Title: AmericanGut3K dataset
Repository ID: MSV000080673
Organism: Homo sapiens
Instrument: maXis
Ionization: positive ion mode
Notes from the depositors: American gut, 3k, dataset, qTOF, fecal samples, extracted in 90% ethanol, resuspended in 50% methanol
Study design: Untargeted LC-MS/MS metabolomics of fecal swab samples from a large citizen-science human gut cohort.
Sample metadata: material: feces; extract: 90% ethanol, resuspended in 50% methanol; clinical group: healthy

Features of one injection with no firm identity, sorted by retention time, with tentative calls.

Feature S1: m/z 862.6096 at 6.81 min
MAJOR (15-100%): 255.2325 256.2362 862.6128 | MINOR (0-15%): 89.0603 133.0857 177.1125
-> [M+NH4]+ of C42H84O16; probably CCCCCCCCCCCCCC(=O)OCCOCCOCCOCCOCCOCCOCCOCCOCCOCCOCCOCCOCCOCCO or a near isomer. Estimated probability 0.78.
Annotated peaks: 89.0603 C4H9O2+; 255.2325 C16H31O2+; 862.6128 C42H88NO16+ (precursor)
Structure candidates for C42H84O16 [M+NH4]+, most likely first: CCCCCCCCCCCCCC(=O)OCCOCCOCCOCCOCCOCCOCCOCCOCCOCCOCCOCCOCCOCCO, p=78%; something else, p=22%

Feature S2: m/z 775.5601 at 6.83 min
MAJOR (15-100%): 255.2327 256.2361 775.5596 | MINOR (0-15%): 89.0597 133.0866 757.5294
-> Tentative composition C39H81O14+. The selected precursor is its M+2 isotope peak. Estimated probability 0.68.

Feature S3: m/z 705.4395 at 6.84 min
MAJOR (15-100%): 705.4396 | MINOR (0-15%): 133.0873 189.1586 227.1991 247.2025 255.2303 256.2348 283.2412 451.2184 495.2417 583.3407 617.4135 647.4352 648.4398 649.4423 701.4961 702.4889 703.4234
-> Tentative composition C36H65O13+. This scan alone may not settle the call. Estimated probability 0.67.
Annotated peaks: 227.1991 C14H27O2+; 255.2303 C16H31O2+; 283.2412 C21H31+; 451.2184 C20H35O11+; 495.2417 C22H39O12+; 647.4352 C34H63O11+ (loss of C2H2O2); 705.4396 C36H65O13+ (precursor)
Structure candidates for C36H64O13 [M+H]+, most likely first: CCCCCCCOCCOCCOCCOCCOCCOCCOCCOCCOCCOCCOCCOc1ccc(C=O)cc1, p=13%; CCCCCCCC(=O)OCCOCCOCCOCCOCCOCCOCCOCCOCCOCCOCCOc1ccccc1, p=6%; CCCCCCC(=O)OCCOCCOCCOCCOCCOCCOCCOCCOCCOCCOCCOCc1ccccc1, p=4%; something else, p=77%

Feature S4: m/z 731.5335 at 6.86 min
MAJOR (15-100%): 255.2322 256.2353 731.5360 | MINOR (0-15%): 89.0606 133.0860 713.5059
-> Tentative composition C37H77O13+. The selected precursor is its M+2 isotope peak. Estimated probability 0.72.

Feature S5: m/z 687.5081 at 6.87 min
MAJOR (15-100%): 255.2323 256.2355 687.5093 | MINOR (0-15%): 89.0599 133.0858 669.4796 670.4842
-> Tentative composition C35H73O12+. The selected precursor is its M+2 isotope peak. Estimated probability 0.70.

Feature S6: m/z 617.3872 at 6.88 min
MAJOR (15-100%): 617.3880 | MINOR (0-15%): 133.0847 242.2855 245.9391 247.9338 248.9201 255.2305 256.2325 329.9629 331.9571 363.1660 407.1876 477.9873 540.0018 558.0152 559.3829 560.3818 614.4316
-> Tentative composition C30H58NaO11+. This scan alone may not settle the call.

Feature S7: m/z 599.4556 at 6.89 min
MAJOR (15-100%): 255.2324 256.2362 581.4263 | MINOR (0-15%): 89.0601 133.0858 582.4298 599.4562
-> Tentative composition C31H65O10+. The selected precursor is its M+2 isotope peak. Estimated probability 0.70.

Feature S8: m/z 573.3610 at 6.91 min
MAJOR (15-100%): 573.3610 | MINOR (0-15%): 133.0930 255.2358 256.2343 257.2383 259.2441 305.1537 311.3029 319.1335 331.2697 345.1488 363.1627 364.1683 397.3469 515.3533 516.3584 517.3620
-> Ion C28H54NaO10+, likely [M+Na]+ of C28H54O10; structure open.
